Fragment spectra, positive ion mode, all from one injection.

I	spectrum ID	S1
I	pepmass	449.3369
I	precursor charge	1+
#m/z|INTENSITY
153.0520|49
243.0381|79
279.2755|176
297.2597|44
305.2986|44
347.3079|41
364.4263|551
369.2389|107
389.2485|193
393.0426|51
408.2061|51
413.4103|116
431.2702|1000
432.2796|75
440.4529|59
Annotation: Tentative composition C26H45N2O4+. A better scan would help confirm this. Some main peaks are unassigned, so the spectrum may be mixed. It comes off at 10.8 min.

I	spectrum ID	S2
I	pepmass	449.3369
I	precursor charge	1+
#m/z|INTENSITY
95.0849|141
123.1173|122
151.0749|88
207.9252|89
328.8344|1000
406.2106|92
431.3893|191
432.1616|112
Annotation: Tentative composition C26H45N2O4+. A better scan would help confirm this. It comes off at 11.0 min.

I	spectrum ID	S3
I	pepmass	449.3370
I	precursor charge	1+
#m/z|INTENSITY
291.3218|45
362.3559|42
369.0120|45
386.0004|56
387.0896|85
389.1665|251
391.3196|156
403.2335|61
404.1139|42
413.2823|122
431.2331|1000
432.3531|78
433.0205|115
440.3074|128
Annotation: Tentative composition C26H45N2O4+. A better scan would help confirm this. Some main peaks are unassigned, so the spectrum may be mixed. It comes off at 11.2 min.

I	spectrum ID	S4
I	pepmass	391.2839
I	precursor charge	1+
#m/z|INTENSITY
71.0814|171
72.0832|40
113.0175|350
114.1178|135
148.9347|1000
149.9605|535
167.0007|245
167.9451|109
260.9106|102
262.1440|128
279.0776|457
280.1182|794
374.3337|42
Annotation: Tentative composition C24H39O4+. A better scan would help confirm this. Some main peaks are unassigned, so the spectrum may be mixed. It comes off at 11.2 min.

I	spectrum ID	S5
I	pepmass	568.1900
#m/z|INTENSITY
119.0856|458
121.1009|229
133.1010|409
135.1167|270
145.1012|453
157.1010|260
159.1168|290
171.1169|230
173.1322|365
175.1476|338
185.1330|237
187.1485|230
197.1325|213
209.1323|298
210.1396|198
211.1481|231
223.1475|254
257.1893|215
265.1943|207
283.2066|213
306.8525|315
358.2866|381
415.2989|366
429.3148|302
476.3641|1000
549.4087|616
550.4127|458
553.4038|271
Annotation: Likely siloxane background ion. A better scan would help confirm this. It comes off at 11.2 min.

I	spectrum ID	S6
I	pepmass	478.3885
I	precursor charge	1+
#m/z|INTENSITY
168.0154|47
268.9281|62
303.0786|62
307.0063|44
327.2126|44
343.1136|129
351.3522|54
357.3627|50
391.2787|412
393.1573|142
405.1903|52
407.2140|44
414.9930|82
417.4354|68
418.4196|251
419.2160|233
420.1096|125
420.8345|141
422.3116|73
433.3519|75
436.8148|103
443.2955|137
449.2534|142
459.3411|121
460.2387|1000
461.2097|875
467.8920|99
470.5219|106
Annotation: Tentative composition C29H52NO4+. Some main peaks are unassigned, so the spectrum may be mixed. It comes off at 11.3 min.

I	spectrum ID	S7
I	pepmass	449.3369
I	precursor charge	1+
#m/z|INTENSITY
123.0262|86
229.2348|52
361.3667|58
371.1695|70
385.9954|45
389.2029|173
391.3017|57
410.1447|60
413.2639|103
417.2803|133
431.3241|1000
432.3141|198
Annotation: Tentative composition C26H45N2O4+. It comes off at 11.4 min.

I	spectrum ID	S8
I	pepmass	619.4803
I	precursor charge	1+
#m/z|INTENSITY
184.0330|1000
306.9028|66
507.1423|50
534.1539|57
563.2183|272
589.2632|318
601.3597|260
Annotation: Composition C33H68N2O6P+; not identified further. A better scan would help confirm this. Some main peaks are unassigned, so the spectrum may be mixed. It comes off at 11.7 min.

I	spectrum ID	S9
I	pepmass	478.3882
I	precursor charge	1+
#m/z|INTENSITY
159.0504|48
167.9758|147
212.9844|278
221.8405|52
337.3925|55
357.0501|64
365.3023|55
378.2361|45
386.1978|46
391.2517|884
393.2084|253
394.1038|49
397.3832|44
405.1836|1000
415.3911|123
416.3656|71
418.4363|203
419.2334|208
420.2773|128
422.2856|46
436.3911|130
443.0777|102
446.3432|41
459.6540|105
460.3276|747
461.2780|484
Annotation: Tentative composition C29H52NO4+. A better scan would help confirm this. Some main peaks are unassigned, so the spectrum may be mixed. It comes off at 11.8 min.

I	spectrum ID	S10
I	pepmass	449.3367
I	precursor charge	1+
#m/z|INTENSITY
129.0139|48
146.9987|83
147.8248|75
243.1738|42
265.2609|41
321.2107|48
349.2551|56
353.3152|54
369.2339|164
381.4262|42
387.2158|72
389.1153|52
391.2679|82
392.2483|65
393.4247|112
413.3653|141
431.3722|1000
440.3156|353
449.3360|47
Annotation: Tentative composition C26H45N2O4+. A better scan would help confirm this. Some main peaks are unassigned, so the spectrum may be mixed. It comes off at 11.8 min.

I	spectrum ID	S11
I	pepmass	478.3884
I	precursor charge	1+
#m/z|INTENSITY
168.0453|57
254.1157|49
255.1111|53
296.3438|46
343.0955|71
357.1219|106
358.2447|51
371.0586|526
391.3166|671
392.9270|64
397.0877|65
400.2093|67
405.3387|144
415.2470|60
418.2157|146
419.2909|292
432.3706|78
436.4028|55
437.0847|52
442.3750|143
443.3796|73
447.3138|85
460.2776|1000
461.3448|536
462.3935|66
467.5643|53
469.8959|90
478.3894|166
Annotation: Tentative composition C29H52NO4+. A better scan would help confirm this. Some main peaks are unassigned, so the spectrum may be mixed. It comes off at 12.0 min.

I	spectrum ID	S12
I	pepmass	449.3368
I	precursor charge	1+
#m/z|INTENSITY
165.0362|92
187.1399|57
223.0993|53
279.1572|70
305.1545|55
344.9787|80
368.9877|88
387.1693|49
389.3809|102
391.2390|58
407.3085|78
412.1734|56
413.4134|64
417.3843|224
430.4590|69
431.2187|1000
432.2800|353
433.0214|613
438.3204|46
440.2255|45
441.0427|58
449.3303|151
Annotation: Tentative composition C26H45N2O4+. A better scan would help confirm this. Some main peaks are unassigned, so the spectrum may be mixed. It comes off at 12.0 min.

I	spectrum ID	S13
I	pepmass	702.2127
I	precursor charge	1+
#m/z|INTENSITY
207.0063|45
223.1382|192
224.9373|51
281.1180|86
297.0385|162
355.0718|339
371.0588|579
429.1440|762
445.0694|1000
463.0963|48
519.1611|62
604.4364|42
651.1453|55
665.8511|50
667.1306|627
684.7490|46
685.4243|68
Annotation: Likely siloxane background ion. A better scan would help confirm this. It comes off at 12.0 min.

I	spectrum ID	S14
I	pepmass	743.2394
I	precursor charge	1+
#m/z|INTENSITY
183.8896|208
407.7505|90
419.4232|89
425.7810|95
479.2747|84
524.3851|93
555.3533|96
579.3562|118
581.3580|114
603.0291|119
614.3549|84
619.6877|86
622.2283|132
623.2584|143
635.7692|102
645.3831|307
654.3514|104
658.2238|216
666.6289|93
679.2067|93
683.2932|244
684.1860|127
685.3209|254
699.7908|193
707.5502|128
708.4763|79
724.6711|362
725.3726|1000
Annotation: Tentative composition C33H43O19+. A better scan would help confirm this. Some main peaks are unassigned, so the spectrum may be mixed. It comes off at 12.0 min.

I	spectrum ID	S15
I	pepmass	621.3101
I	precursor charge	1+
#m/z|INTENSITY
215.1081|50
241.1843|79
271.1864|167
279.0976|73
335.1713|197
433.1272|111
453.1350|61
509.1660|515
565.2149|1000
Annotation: Composition C33H51O7P2+; not identified further. A better scan would help confirm this. Some main peaks are unassigned, so the spectrum may be mixed. It comes off at 12.1 min.

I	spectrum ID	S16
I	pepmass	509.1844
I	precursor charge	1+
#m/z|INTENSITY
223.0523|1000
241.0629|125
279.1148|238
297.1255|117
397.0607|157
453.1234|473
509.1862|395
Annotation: Likely metal adduct ion. It comes off at 12.2 min.

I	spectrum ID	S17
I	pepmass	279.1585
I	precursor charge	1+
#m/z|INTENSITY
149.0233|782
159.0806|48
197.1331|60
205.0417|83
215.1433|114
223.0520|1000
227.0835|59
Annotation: Composition C16H23O4+; not identified further. It comes off at 12.2 min.

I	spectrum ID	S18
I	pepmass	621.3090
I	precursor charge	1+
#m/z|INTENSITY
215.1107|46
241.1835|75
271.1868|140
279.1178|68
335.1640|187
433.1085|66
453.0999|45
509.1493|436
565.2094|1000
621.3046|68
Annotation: Composition C33H51O7P2+; not identified further. A better scan would help confirm this. Some main peaks are unassigned, so the spectrum may be mixed. It comes off at 12.2 min.

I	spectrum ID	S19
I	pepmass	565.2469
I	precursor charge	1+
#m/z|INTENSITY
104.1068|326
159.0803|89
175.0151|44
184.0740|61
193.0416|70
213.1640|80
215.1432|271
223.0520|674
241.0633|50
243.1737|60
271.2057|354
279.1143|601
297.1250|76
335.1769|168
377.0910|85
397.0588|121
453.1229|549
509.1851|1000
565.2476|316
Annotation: Tentative composition C29H43O7P2+. It comes off at 12.3 min.
Assigned peaks: 159.0803 C11H11O+ | 175.0151 C6H8O4P+ | 213.1640 C16H21+ | 215.1432 C15H19O+ | 223.0520 C11H12O3P+ | 241.0633 C11H14O4P+ | 243.1737 C17H23O+ | 271.2057 C19H27O+ | 279.1143 C15H20O3P+ | 297.1250 C15H22O4P+ | 335.1769 C19H28O3P+ | 377.0910 C15H23O7P2+ | 397.0588 C17H19O7P2+ | 453.1229 C21H27O7P2+ | 509.1851 C25H35O7P2+ (loss of C4H8) | 565.2476 precursor

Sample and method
Organism: Homo sapiens
Instrument: LTQ Velos ETD
Material: blood plasma
Clinical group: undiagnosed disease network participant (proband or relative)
Method: LC-MS/MS lipidomics, positive mode
Project: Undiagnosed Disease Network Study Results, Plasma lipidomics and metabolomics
